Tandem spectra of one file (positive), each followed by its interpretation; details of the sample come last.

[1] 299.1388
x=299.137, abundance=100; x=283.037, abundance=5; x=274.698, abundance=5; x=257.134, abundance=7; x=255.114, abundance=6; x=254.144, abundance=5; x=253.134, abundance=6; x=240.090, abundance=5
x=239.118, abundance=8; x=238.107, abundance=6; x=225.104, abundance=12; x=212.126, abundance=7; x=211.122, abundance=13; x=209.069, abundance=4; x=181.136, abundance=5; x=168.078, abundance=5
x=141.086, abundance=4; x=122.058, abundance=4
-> Tentative composition C17H19N2O3+. Eluted at 188 s.

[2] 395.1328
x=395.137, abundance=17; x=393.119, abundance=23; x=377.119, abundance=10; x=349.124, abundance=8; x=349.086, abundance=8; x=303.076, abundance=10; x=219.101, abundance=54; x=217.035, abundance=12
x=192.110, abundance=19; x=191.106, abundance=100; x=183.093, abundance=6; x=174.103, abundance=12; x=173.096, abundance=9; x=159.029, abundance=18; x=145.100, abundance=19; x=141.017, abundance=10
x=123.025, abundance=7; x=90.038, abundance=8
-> Tentative composition C19H23O9+. (p = 0.87). Eluted at 178 s.
Assigned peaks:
- 141.017 = C6H5O4+
- 145.100 = C11H13+
- 159.029 = C6H7O5+
- 173.096 = C12H13O+
- 174.103 = C12H14O+•
- 191.106 = C12H15O2+
- 219.101 = C13H15O3+ loss of C6H8O6
- 395.137 = precursor

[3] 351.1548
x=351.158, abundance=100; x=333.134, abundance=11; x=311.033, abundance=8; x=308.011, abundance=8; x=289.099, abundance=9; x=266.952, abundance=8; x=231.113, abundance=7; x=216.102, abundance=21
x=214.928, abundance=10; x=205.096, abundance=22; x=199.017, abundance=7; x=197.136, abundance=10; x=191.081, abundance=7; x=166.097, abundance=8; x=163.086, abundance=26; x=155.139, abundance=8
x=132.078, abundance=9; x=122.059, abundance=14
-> Mass differences fit C6H10O4 to 205.096. Fragments with one fitting formula: 166.097 C8H12N3O+. Eluted at 182 s.

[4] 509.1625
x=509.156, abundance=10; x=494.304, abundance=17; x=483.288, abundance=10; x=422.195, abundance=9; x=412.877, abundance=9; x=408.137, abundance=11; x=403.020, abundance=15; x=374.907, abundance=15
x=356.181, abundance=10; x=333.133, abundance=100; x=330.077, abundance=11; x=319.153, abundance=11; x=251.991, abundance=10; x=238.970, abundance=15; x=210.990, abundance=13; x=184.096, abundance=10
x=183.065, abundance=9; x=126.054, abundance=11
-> Tentative composition C22H30NaO12+. (p = 0.55). Eluted at 182 s.
Assigned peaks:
- 183.065 = C9H11O4+
- 319.153 = C18H23O5+ loss of C4H7NaO7
- 333.133 = C18H21O6+ loss of C4H9NaO6
- 408.137 = C18H25NaO9+•
- 509.156 = precursor

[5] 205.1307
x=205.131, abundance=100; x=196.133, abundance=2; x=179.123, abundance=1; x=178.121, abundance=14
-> Ion formula C10H18N2NaO+; adduct and structure open. A better scan would help confirm this. Eluted at 188 s.

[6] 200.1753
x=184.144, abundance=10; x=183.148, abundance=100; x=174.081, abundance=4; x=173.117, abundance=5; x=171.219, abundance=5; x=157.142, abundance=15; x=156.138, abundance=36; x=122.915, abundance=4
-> Ion formula C10H22N3O+; adduct and structure open. A better scan would help confirm this. (p = 0.98). Eluted at 190 s.
Possible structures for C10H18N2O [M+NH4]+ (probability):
- N-(1-cyano-2-methylpropyl)-2,2-dimethylpropanamide, CC(C)C(C#N)NC(=O)C(C)(C)C (0.14)
- N-(2-cyanobutan-2-yl)-2,2-dimethylpropanamide, CCC(C)(C#N)NC(=O)C(C)(C)C (0.09)
- N-(1-cyanobutyl)-2,2-dimethylpropanamide, CCCC(C#N)NC(=O)C(C)(C)C (0.06)
- N-(1-cyano-2-methylpropyl)-3-methylbutanamide, CC(C)CC(=O)NC(C#N)C(C)C (0.05)
- none of these (0.66)
Assigned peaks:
- 156.138 = C9H18NO+ loss of CH4N2
- 183.148 = C10H19N2O+ loss of NH3
- 184.144 = C9H18N3O+ loss of CH4

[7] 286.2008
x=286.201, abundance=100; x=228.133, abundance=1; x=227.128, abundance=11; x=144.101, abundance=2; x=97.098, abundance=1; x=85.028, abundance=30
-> Ion formula C15H28NO4+; adduct and structure open. A better scan would help confirm this. (p = 0.97). Eluted at 187 s.
Assigned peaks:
- 85.028 = C4H5O2+
- 144.101 = C7H14NO2+ loss of C8H14O2
- 286.201 = precursor

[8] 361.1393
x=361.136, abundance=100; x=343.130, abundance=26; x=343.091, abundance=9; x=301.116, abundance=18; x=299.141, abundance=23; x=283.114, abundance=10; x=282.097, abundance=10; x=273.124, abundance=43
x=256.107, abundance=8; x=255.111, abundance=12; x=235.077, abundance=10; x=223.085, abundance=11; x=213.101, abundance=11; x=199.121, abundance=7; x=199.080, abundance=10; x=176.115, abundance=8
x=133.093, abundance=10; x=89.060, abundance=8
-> Tentative composition C18H21N2O6+. Eluted at 185 s.

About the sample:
Species: Homo sapiens
Acquired on: maXis 4G
Study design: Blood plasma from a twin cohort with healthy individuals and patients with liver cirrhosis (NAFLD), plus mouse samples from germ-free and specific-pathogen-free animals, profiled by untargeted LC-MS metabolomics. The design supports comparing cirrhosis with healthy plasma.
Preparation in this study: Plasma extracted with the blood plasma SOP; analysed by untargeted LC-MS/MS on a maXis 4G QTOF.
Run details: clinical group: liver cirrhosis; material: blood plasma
Title: Nobel twin study blood plasma
Keywords: blood, serum, twins, NAFLD, Cirrhosis
